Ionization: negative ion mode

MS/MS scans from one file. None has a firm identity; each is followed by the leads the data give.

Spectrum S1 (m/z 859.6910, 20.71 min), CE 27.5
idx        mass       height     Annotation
1          61.988     100
2          78.959     8          O3P-
Interpretation: Tentative composition C48H96N2O8P-. Likely class: Sphingolipids.

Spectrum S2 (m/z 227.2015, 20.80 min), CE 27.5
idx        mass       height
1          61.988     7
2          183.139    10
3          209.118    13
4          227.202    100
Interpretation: Ion formula C14H27O2-; adduct and structure open.

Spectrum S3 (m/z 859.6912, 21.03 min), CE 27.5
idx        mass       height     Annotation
1          61.988     100
2          78.959     10         O3P-
3          98.334     6
4          168.043    4          C4H11NO4P-
Interpretation: Tentative composition C48H96N2O8P-.

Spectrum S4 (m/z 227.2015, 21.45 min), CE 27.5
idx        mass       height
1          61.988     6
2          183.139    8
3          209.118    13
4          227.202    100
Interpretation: Ion formula C14H27O2-; adduct and structure open.

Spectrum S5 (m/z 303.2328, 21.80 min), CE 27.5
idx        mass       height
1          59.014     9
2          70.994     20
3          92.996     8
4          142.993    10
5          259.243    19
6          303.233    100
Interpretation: Tentative composition C20H31O2-.

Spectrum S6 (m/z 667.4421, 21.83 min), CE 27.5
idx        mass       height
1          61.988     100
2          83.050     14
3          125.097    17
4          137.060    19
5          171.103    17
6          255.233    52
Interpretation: No formula scored well. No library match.

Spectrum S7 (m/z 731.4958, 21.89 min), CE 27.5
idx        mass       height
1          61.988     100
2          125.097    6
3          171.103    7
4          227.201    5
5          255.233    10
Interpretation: Tentative formulas, best first: C40H67N4O8- 0.40. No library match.

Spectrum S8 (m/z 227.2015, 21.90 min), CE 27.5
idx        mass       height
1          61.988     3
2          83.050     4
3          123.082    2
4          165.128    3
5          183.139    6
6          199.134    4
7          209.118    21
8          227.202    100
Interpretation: Ion formula C14H27O2-; adduct and structure open.

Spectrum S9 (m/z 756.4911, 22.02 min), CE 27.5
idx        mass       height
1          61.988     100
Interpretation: Tentative formulas, best first: C40H70NO12- 0.80. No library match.

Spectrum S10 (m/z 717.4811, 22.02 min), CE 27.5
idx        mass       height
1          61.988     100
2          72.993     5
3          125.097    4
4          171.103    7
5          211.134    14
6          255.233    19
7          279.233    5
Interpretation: Tentative formulas, best first: C39H65N4O8- 0.41. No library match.

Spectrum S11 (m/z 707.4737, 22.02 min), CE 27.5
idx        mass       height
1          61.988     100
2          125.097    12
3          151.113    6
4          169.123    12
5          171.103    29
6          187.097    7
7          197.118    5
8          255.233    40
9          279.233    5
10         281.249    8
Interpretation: No formula scored well. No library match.

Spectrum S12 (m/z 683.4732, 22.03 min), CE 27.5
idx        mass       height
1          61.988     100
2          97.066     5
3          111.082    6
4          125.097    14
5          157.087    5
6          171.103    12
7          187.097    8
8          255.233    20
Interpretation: No formula scored well. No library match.

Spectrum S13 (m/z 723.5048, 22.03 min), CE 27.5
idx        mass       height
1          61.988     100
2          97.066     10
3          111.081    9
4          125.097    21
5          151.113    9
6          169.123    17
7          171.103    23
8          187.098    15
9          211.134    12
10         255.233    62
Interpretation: No formula scored well. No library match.

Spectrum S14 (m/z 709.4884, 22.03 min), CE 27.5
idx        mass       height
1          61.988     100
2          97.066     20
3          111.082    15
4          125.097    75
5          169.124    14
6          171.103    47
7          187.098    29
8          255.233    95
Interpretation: No formula scored well. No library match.

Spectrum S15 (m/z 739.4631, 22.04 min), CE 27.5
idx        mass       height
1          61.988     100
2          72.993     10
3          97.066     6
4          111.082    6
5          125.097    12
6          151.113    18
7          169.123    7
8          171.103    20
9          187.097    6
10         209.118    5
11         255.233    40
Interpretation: No formula scored well. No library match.
